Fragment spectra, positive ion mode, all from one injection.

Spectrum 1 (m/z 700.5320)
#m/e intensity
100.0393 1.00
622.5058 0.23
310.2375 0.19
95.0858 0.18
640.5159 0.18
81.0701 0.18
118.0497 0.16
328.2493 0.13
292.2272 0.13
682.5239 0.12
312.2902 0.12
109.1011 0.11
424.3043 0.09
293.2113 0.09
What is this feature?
Likely formula C39H73NO9 ([M+H]+, ion C39H74NO9+). Elutes at 9.9 min.
Peak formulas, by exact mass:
m/z 81.0701 C6H9+
m/z 95.0858 C7H11+
m/z 100.0393 C4H6NO2+
m/z 109.1011 C8H13+
m/z 118.0497 C4H8NO3+
m/z 292.2272 C18H30NO2+
m/z 293.2113 C18H29O3+
m/z 310.2375 C18H32NO3+
m/z 312.2902 C19H38NO2+
m/z 328.2493 C18H34NO4+
m/z 424.3043 C24H42NO5+
m/z 622.5058 C37H68NO6+ (loss of C2H6O3)
m/z 640.5159 C37H70NO7+ (loss of C2H4O2)
m/z 682.5239 C39H72NO8+ (loss of H2O)

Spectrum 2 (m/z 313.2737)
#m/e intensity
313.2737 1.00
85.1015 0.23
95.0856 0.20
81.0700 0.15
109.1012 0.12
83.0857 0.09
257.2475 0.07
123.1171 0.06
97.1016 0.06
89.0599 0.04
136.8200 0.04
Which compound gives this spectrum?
Probably MG 16:0, C19H38O4, as [M+H-H2O]+. Elutes at 10.4 min.
Peak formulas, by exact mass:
m/z 81.0700 C6H9+
m/z 83.0857 C6H11+
m/z 85.1015 C6H13+
m/z 95.0856 C7H11+
m/z 97.1016 C7H13+
m/z 109.1012 C8H13+
m/z 123.1171 C9H15+
m/z 257.2475 C16H33O2+ (loss of C3H4O)
m/z 313.2737 C19H37O3+ precursor

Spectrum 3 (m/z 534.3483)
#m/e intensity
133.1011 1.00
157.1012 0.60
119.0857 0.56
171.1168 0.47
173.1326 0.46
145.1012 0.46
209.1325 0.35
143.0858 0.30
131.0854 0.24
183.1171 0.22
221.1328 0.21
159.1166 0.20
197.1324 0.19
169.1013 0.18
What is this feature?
Fragments with one fitting formula: 173.1326 C13H17+, 171.1168 C13H15+, 169.1013 C13H13+, 159.1166 C12H15+, 157.1012 C12H13+, 145.1012 C11H13+, 143.0858 C11H11+, 133.1011 C10H13+, 131.0854 C10H11+, 119.0857 C9H11+. Formula: undetermined. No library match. Elutes at 10.5 min.

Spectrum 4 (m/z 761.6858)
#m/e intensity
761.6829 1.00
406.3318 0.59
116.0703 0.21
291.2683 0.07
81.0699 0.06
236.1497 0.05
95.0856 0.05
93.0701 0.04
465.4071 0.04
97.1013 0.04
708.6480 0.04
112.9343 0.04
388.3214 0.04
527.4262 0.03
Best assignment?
Fragments with one fitting formula: 116.0703 C5H10NO2+, 97.1013 C7H13+, 95.0856 C7H11+, 93.0701 C7H9+, 81.0699 C6H9+. Formula: undetermined. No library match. Elutes at 11.0 min.

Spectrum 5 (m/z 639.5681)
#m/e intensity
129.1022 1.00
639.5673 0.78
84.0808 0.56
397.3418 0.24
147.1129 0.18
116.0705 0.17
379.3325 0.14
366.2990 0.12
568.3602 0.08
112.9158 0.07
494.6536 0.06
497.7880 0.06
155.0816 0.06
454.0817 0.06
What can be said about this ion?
Likely formula C38H74N2O5 ([M+H]+, ion C38H75N2O5+). Likely class: Carboxylic acids and derivatives. Elutes at 10.8 min.
Possible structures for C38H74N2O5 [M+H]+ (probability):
CCCCCCCCCCCCCCC(=O)OC(CCCCCCCCC)CCCCCCCC(=O)NC(CCCN)C(=O)O 0.11
CC(C)CCCCCCCCCCCC(=O)OC(CCCCCCCCCCCC(C)C)CC(=O)NC(CCCCN)C(=O)O (in silico) 0.04
other 0.85
Peak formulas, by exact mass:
m/z 84.0808 C5H10N+
m/z 116.0705 C5H10NO2+
m/z 129.1022 C6H13N2O+
m/z 147.1129 C6H15N2O2+
m/z 155.0816 C7H11N2O2+
m/z 366.2990 C22H40NO3+
m/z 379.3325 C23H43N2O2+
m/z 397.3418 C23H45N2O3+
m/z 639.5673 C38H75N2O5+ precursor

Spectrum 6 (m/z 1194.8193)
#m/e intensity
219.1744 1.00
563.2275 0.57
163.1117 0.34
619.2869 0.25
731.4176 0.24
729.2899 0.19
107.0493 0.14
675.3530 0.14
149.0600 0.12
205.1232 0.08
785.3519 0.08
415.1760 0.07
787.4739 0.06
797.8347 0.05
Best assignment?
Likely Antioxidant 1010, CC(C)(C)c1cc(CCC(=O)OCC(COC(=O)CCc2cc(C(C)(C)C)c(O)c(C(C)(C)C)c2)(COC(=O)CCc2cc(C(C)(C)C)c(O)c(C(C)(C)C)c2)COC(=O)CCc2cc(C(C)(C)C)c(O)c(C(C)(C)C)c2)cc(C(C)(C)C)c1O (C73H108O12, [M+NH4]+). Elutes at 11.0 min.
Possible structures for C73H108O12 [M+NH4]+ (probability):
Antioxidant 1010, CC(C)(C)c1cc(CCC(=O)OCC(COC(=O)CCc2cc(C(C)(C)C)c(O)c(C(C)(C)C)c2)(COC(=O)CCc2cc(C(C)(C)C)c(O)c(C(C)(C)C)c2)COC(=O)CCc2cc(C(C)(C)C)c(O)c(C(C)(C)C)c2)cc(C(C)(C)C)c1O 0.85
other 0.15
Peak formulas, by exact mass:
m/z 107.0493 C7H7O+ hydroxybenzyl
m/z 149.0600 C9H9O2+
m/z 163.1117 C11H15O+
m/z 205.1232 C13H17O2+
m/z 219.1744 C15H23O+
m/z 415.1760 C23H27O7+
m/z 675.3530 C40H51O9+
m/z 729.2899 C41H45O12+
m/z 731.4176 C44H59O9+
m/z 785.3519 C45H53O12+
m/z 787.4739 C48H67O9+

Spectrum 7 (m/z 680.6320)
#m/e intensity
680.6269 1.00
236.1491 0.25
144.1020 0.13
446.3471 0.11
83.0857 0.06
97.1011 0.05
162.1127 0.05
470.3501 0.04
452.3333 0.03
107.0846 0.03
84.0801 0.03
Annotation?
Fragments with one fitting formula: 162.1127 C7H16NO3+, 97.1011 C7H13+, 84.0801 C5H10N+, 83.0857 C6H11+. Formula: undetermined. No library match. Elutes at 10.3 min.

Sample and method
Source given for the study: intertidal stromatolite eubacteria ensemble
Mass spectrometer: Q Exactive
Preparation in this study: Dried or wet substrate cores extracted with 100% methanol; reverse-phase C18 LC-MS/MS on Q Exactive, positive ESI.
Extract: methanol (100%)
Setting: Lower of pool
Method: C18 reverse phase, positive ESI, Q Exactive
Time: day 1
Material: stromatolite substrate core
Core depth: middle
Data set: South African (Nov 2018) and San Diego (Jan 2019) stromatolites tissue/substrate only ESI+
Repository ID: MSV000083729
